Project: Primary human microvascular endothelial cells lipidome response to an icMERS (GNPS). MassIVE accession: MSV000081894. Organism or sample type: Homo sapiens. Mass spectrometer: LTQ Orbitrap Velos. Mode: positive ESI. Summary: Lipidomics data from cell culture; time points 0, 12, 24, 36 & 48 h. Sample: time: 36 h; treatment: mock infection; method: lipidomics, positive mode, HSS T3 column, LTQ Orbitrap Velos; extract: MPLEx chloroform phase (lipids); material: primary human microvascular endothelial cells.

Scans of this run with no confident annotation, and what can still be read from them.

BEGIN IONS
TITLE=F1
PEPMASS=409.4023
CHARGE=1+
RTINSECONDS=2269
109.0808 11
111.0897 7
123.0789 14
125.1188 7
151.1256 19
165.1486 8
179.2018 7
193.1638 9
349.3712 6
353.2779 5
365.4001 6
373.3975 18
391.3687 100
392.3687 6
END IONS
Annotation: The ion is C27H53O2+. A better scan would help confirm this. Some main peaks are unassigned, so the spectrum may be mixed.

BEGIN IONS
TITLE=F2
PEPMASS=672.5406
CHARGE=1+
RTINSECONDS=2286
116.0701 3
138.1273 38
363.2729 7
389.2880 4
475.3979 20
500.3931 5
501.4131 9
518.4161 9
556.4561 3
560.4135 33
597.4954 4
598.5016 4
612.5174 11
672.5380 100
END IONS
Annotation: Fragments with one fitting formula: 138.1273 C9H16N+, 116.0701 C5H10NO2+. Candidate ion formulas, none certain: C38H74NO8+ (100% of fragment height). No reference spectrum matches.

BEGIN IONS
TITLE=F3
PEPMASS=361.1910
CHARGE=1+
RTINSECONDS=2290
305.1284 100 C17H22O3P+ (loss of C4H8)
306.1609 4
END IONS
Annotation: Tentative composition C21H30O3P+. Class: Benzene and substituted derivatives. A better scan would help confirm this.
Structure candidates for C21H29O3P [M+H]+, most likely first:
  CC(C)(C)c1ccc(OP(C)(=O)Oc2ccc(C(C)(C)C)cc2)cc1 (12%)
  none of these (88%)

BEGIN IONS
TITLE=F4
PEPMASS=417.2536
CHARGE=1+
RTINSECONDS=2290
249.0668 14 C13H14O3P+
305.1291 65 C17H22O3P+
361.1915 100 C21H30O3P+ (loss of C4H8)
417.2541 3 C25H38O3P+ (precursor)
END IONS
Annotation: C25H38O3P+; most likely C25H37O3P as [M+H]+. No structure assigned. Class: Benzene and substituted derivatives.
Structure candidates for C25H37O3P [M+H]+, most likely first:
  CC(C)(C)c1ccc(OP(C)(=O)Oc2ccc(C(C)(C)C)cc2C(C)(C)C)cc1 (in silico) (8%)
  Cc1ccc(OP(O)Oc2ccc(C(C)(C)C)cc2C(C)(C)C)c(C(C)(C)C)c1 (5%)
  Cc1cc(C(C)(C)C)ccc1OP(O)Oc1ccc(C(C)(C)C)cc1C(C)(C)C (4%)
  none of these (83%)

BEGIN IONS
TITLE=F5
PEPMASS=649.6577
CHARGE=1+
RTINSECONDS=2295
124.1200 6
152.0438 7
184.0730 11
212.9838 6
312.3248 100 C20H42NO+
340.2424 6
390.8470 6
397.7687 6
464.3071 6
466.4118 6
497.2104 7
500.4497 6
517.4639 7
584.5779 6
END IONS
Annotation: Tentative composition C42H85N2O2+. Class: Fatty Acyls.

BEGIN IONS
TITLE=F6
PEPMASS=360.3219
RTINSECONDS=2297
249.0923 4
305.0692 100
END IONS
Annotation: The ion is C22H43NNaO+. This ion alone may not settle the call. Some main peaks are unassigned, so the spectrum may be mixed.

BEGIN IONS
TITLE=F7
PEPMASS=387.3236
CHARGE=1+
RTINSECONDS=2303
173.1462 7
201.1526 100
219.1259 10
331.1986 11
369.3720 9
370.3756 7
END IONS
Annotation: Tentative composition C24H44NaO2+. This ion alone may not settle the call.

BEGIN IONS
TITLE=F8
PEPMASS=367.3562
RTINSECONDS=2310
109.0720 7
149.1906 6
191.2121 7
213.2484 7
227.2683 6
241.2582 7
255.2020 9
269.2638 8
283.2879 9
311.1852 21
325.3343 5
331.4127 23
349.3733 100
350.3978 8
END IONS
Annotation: Tentative composition C24H47O2+. A better scan would help confirm this. Some main peaks are unassigned, so the spectrum may be mixed.

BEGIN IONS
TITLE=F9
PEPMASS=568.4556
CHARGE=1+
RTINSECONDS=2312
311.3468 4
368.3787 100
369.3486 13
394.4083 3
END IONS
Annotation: Tentative composition C33H62NO6+. A better scan would help confirm this. Some main peaks are unassigned, so the spectrum may be mixed.

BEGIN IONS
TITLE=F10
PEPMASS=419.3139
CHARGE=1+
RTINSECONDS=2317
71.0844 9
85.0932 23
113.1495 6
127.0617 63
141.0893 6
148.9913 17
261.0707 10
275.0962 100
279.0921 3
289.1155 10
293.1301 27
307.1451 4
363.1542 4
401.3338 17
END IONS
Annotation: The ion is C26H43O4+. A better scan would help confirm this. Some main peaks are unassigned, so the spectrum may be mixed.

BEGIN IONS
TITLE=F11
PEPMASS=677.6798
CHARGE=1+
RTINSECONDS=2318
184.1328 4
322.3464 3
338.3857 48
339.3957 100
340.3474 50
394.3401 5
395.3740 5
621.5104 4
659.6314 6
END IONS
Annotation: Tentative composition C44H87N2O2+. The selected precursor is its M+2 isotope peak.

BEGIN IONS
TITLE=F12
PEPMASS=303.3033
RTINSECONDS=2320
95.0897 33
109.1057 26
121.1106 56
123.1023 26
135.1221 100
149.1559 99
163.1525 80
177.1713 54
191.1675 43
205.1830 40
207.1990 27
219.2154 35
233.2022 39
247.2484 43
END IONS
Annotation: The ion is C22H39+. A better scan would help confirm this. Some main peaks are unassigned, so the spectrum may be mixed.

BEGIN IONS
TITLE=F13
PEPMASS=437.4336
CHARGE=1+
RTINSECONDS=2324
95.0850 47 C7H11+
97.1007 72 C7H13+
109.1008 100 C8H13+
111.1164 80 C8H15+
123.1165 76 C9H15+
125.1321 31 C9H17+
127.1114 18 C8H15O+
137.1322 54 C10H17+
149.1320 19 C11H17+
151.1477 69 C11H19+
165.1634 24 C12H21+
179.1791 11 C13H23+
191.1791 22 C14H23+
193.1946 12 C14H25+
END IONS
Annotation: C29H57O2+; most likely C29H56O2 as [M+H]+. No structure assigned.

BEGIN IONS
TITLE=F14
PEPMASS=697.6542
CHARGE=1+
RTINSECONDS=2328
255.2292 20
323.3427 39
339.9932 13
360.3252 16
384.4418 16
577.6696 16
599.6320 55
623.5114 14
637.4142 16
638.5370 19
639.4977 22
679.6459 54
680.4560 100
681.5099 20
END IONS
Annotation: The ion is C44H86N2NaO2+. This ion alone may not settle the call.

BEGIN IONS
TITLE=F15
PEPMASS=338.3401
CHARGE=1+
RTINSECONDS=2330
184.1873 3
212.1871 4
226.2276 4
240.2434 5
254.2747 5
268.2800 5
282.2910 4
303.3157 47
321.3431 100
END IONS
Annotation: The ion is C22H44NO+. A better scan would help confirm this. Some main peaks are unassigned, so the spectrum may be mixed.
